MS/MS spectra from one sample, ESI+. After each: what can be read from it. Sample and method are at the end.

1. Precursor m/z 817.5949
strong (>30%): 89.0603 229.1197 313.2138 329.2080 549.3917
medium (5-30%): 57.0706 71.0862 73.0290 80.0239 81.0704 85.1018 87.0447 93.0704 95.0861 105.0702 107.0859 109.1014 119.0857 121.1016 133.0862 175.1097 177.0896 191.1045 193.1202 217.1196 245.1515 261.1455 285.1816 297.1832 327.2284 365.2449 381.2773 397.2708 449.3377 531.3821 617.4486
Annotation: Fragments with one fitting formula: 133.0862 C6H13O3+, 119.0857 C9H11+, 109.1014 C8H13+, 107.0859 C8H11+, 105.0702 C8H9+, 95.0861 C7H11+, 93.0704 C7H9+, 89.0603 C4H9O2+, 87.0447 C4H7O2+, 85.1018 C6H13+, 81.0704 C6H9+, 80.0239 C3H2N3+, 73.0290 C3H5O2+, 71.0862 C5H11+, 57.0706 C4H9+. It comes off at 8.3 min.

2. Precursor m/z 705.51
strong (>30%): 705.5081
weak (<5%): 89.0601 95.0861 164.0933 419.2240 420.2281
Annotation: Fragments with one fitting formula: 164.0933 C7H10N5+, 95.0861 C7H11+, 89.0601 C4H9O2+. It comes off at 8.3 min.

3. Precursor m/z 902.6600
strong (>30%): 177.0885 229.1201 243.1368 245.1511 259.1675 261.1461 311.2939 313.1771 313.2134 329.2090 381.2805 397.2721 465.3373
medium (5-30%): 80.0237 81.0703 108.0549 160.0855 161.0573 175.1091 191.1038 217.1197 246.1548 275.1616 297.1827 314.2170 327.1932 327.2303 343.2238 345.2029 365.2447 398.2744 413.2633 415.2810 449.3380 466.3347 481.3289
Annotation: Fragments with one fitting formula: 81.0703 C6H9+. It comes off at 8.3 min.

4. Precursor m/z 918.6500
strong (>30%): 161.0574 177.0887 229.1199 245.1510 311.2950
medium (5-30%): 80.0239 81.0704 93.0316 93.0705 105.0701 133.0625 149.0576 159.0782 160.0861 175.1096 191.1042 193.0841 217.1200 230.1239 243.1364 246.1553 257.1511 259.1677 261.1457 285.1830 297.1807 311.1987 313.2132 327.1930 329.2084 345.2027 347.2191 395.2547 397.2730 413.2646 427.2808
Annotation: Fragments with one fitting formula: 105.0701 C8H9+, 93.0705 C7H9+, 81.0704 C6H9+, 80.0239 C3H2N3+. It comes off at 8.3 min.

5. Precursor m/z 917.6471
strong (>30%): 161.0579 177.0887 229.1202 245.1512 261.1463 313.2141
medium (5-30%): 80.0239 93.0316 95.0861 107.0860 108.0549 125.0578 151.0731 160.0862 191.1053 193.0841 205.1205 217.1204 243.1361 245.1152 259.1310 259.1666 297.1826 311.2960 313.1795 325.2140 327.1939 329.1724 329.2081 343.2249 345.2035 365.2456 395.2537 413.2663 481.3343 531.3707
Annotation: Fragments with one fitting formula: 107.0860 C8H11+, 95.0861 C7H11+, 80.0239 C3H2N3+. It comes off at 8.3 min.

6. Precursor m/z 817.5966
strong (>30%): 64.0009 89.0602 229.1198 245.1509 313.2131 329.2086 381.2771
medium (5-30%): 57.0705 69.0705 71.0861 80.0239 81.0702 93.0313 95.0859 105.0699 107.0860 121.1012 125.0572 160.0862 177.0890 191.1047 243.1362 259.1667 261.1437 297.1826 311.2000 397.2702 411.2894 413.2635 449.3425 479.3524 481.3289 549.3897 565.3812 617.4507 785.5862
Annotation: Fragments with one fitting formula: 107.0860 C8H11+, 105.0699 C8H9+, 95.0859 C7H11+, 89.0602 C4H9O2+, 81.0702 C6H9+, 80.0239 C3H2N3+, 71.0861 C5H11+, 69.0705 C5H9+, 57.0705 C4H9+. It comes off at 8.3 min.

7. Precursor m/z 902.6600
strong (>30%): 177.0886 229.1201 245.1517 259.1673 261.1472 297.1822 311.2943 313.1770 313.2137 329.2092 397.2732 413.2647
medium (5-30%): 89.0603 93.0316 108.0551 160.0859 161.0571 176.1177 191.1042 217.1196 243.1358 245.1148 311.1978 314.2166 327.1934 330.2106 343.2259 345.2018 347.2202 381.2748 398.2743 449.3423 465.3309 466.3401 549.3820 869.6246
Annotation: Fragments with one fitting formula: 89.0603 C4H9O2+. It comes off at 8.4 min.

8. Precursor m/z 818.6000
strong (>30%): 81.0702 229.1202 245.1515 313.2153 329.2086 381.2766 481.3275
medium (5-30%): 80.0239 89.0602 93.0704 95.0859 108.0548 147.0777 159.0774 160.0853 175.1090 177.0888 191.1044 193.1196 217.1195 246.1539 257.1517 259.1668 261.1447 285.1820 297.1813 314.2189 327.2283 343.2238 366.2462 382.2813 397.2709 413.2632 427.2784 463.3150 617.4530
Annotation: Fragments with one fitting formula: 95.0859 C7H11+, 93.0704 C7H9+, 89.0602 C4H9O2+, 81.0702 C6H9+, 80.0239 C3H2N3+. It comes off at 8.4 min.

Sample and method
Source: Euphorbiaceae
Acquired on: Q-Exactive Plus
Preparation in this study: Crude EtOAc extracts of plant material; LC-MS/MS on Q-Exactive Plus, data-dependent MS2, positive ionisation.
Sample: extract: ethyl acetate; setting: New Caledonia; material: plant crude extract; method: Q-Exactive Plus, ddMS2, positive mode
Project: New Caledonian Euphorbiaceae part2
Accession: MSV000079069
